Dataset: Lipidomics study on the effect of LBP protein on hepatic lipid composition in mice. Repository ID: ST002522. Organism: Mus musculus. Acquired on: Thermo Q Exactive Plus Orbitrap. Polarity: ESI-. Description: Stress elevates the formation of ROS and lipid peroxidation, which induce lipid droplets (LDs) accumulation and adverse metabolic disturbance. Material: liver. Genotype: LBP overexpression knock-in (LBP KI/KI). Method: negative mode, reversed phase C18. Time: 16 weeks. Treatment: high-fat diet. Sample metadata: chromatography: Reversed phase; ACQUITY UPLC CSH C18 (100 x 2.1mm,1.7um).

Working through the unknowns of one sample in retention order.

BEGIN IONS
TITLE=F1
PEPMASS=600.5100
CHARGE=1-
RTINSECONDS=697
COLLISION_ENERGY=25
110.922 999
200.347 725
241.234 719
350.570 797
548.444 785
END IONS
Ion formula probably C36H71ClNO3-. Another ion of the same compound would help confirm this. Some main peaks are unassigned, so the spectrum may be mixed.

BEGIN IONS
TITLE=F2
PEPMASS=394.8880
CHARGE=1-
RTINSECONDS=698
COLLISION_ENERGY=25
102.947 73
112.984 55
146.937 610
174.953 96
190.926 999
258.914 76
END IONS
Likely inorganic or metal-containing ion. Estimated probability 0.80.

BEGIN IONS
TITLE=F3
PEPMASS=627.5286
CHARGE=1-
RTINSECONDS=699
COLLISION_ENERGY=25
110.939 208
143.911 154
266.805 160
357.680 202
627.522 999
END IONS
Likely inorganic or metal-containing ion. Estimated probability 0.65.
